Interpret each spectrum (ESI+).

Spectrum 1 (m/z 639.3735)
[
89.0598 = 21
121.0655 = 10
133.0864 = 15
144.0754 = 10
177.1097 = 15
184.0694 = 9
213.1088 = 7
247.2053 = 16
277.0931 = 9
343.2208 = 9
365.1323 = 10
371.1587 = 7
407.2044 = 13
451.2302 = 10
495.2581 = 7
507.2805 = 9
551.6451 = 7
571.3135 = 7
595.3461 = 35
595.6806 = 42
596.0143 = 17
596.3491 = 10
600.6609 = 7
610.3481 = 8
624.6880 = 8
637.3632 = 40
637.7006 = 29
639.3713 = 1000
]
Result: Neutral losses: C5H8 to 571.3135. By mass alone: 89.0598 C4H9O2+. Possible markers: 89.0598 (polyethylene glycol unit). RT 413 s.

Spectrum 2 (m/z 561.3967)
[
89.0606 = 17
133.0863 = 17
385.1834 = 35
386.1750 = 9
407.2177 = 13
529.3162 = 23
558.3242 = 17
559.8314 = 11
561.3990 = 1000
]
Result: Ion formula probably C28H58NaO9+. This scan alone may not settle the call. RT 428 s.

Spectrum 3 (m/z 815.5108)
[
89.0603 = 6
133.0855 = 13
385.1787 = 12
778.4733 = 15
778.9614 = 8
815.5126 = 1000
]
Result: Ion formula probably C41H76NaO14+. This ion alone may not settle the call. Estimated probability 0.70. RT 427 s.
Peak formulas, by exact mass: 815.5126 = precursor; 133.0855 = C6H13O3+; 89.0603 = C4H9O2+

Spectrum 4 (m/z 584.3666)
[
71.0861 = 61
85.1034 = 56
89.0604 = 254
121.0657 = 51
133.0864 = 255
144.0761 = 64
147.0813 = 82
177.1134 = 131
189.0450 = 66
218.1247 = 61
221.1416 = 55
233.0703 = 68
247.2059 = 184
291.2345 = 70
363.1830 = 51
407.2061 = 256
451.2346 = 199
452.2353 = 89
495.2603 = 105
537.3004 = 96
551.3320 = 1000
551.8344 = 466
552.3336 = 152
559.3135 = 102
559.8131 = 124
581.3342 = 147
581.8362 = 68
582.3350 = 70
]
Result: By mass alone: 89.0604 C4H9O2+, 71.0861 C5H11+. Possible markers: 89.0604 (polyethylene glycol unit). RT 422 s.

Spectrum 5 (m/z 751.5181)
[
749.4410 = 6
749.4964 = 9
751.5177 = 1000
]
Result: Ion formula C37H76NaO13+; adduct and structure open. This ion alone may not settle the call. RT 434 s.

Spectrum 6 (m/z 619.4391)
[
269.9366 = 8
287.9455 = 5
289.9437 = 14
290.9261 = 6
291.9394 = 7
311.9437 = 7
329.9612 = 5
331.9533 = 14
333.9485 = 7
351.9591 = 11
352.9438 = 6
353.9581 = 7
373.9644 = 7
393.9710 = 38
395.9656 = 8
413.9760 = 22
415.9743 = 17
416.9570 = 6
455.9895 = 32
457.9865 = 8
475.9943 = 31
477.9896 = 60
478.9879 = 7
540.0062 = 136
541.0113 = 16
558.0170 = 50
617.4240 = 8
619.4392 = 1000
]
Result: Ion formula C31H64NaO10+; adduct and structure open. This ion alone may not settle the call. RT 437 s.

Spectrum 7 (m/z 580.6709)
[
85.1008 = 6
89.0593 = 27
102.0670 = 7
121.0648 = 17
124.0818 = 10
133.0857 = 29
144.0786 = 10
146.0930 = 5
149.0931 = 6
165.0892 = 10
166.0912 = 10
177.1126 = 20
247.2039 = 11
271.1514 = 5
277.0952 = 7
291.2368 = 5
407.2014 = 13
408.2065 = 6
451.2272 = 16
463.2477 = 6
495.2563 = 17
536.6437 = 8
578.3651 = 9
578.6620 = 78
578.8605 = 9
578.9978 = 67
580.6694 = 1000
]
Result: By mass alone: 89.0593 C4H9O2+, 85.1008 C6H13+. Possible markers: 89.0593 (polyethylene glycol unit). RT 414 s.

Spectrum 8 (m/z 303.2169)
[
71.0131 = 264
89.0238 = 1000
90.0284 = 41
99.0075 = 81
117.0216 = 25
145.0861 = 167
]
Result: [M+H]+ of C16H30O5; best candidate, uncertain: dibutyl 2-butoxybutanedioate, CCCCOC(=O)CC(OCCCC)C(=O)OCCCC. Estimated probability 0.59. RT 449 s.
Chance of each structure for C16H30O5 [M+H]+: dibutyl 2-butoxybutanedioate, CCCCOC(=O)CC(OCCCC)C(=O)OCCCC (59%); bis(2-methylpropyl) 2-(2-methylpropoxy)butanedioate, CC(C)COC(=O)CC(OCC(C)C)C(=O)OCC(C)C (9%); something else (32%)
Peak formulas, by exact mass: 145.0861 = C7H13O3+; 99.0075 = C4H3O3+; 89.0238 = C3H5O3+; 71.0131 = C3H3O2+

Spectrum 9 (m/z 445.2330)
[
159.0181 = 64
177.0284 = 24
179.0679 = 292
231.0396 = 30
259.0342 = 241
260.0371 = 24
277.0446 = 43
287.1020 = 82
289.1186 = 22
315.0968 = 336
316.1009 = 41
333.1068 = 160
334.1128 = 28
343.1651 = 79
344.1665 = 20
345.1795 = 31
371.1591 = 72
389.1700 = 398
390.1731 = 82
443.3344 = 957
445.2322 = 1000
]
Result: Ion formula probably C20H39NaO7P+. Class: Organic phosphonic acids and derivatives. Estimated probability 0.90. RT 451 s.
Peak formulas, by exact mass: 445.2322 = precursor; 389.1700 = C16H31NaO7P+; 371.1591 = C16H29NaO6P+; 333.1068 = C12H23NaO7P+; 315.0968 = C12H21NaO6P+; 287.1020 = C11H21NaO5P+; 277.0446 = C8H15NaO7P+; 259.0342 = C8H13NaO6P+; 179.0679 = C8H12NaO3+; 159.0181 = C4H9NaO3P+

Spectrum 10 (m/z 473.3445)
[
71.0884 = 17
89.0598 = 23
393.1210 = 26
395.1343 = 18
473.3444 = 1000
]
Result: Ion formula probably C24H50NaO7+. This scan alone may not settle the call. RT 430 s.

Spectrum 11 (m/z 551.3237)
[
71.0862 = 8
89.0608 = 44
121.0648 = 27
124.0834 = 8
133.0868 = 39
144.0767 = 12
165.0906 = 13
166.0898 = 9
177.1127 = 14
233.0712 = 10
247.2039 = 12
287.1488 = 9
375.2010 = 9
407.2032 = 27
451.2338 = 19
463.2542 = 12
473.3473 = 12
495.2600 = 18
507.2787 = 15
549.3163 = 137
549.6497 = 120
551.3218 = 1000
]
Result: Neutral losses: C4H8 to 495.2600. By mass alone: 89.0608 C4H9O2+, 71.0862 C5H11+. Possible markers: 89.0608 (polyethylene glycol unit). RT 415 s.

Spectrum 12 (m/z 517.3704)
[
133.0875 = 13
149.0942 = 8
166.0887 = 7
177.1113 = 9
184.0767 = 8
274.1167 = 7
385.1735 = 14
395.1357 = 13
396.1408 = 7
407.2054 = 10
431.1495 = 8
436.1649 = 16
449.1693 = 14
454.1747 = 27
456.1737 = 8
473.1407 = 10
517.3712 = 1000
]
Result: Ion formula probably C26H54NaO8+. This scan alone may not settle the call. RT 428 s.

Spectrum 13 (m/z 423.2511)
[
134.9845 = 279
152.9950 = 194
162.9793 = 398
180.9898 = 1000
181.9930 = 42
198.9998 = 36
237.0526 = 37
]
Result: [M+H]+ of C20H39O7P; best candidate, uncertain: dibutyl 2-dibutoxyphosphorylbutanedioate, CCCCOC(=O)CC(C(=O)OCCCC)P(=O)(OCCCC)OCCCC. Class: Organic phosphonic acids and derivatives. Estimated probability 0.64. RT 452 s.
Chance of each structure for C20H39O7P [M+H]+: dibutyl 2-dibutoxyphosphorylbutanedioate, CCCCOC(=O)CC(C(=O)OCCCC)P(=O)(OCCCC)OCCCC (64%); something else (36%)
Peak formulas, by exact mass: 180.9898 = C4H6O6P+; 162.9793 = C4H4O5P+; 152.9950 = C3H6O5P+; 134.9845 = C3H4O4P+

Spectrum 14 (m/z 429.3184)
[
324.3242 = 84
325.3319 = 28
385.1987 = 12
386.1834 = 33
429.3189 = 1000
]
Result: Ion formula probably C22H46NaO6+. This scan alone may not settle the call. RT 430 s.

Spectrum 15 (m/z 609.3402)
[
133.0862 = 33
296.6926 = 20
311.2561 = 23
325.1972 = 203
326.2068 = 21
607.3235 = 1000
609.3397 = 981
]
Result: Ion formula probably C34H50NaO8+. RT 449 s.

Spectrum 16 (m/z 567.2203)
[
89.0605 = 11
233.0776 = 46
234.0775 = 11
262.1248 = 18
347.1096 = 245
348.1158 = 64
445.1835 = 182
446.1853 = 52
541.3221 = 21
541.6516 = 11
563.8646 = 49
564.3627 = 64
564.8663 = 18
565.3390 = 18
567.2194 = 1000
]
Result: Ion C29H36NaO10+, likely [M+Na]+ of C29H36O10; structure open. Estimated probability 0.80. RT 426 s.
Peak formulas, by exact mass: 567.2194 = precursor; 233.0776 = C11H14NaO4+; 89.0605 = C4H9O2+

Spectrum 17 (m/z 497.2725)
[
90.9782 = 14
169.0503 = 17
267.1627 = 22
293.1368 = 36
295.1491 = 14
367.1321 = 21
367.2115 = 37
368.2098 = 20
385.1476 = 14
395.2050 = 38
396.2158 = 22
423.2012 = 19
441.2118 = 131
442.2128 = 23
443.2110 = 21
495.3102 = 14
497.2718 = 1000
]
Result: [M+Na]+ of C28H42O4S; best candidate, uncertain: Lunacalcipol, C=C1C(=CC=C2CCCC3(C)C(C(C)CC=CS(=O)(=O)C(C)(C)C)=CCC23)CC(O)CC1O. This scan alone may not settle the call. Estimated probability 0.50. RT 465 s.
Chance of each structure for C28H42O4S [M+Na]+: Lunacalcipol, C=C1C(=CC=C2CCCC3(C)C(C(C)CC=CS(=O)(=O)C(C)(C)C)=CCC23)CC(O)CC1O (50%); something else (50%)
Peak formulas, by exact mass: 497.2718 = precursor; 441.2118 = C24H34NaO4S+; 423.2012 = C24H32NaO3S+; 385.1476 = C20H26NaO4S+; 367.2115 = C24H31OS+; 367.1321 = C20H24NaO3S+; 293.1368 = C18H22NaS+; 267.1627 = C12H27O4S+; 169.0503 = C8H9O4+; 90.9782 = C3NaO2+

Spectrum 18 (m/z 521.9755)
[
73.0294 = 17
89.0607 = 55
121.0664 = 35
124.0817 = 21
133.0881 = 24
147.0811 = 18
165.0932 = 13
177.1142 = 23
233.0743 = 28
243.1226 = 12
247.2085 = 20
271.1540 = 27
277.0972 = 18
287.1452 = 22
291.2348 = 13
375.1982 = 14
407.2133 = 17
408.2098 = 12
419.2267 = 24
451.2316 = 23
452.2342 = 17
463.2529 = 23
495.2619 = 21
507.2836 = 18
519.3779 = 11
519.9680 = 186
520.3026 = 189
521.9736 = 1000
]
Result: By mass alone: 89.0607 C4H9O2+, 73.0294 C3H5O2+. Possible markers: 89.0607 (polyethylene glycol unit). RT 416 s.

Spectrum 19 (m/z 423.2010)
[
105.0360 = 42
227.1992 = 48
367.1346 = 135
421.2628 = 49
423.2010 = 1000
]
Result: Ion formula probably C20H32NaO8+. This ion alone may not settle the call. Estimated probability 0.55. RT 422 s.
Peak formulas, by exact mass: 423.2010 = precursor; 367.1346 = C16H24NaO8+; 227.1992 = C14H27O2+

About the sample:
Source: Homo sapiens
MS platform: maXis
Preparation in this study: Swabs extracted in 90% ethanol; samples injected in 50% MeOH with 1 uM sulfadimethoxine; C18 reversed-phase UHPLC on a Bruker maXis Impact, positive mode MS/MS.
Sample metadata: method: C18 RP-UHPLC, positive, Bruker maXis Impact; treatment: after probiotic supplement; material: vaginal swab; clinical group: pregnant
Title: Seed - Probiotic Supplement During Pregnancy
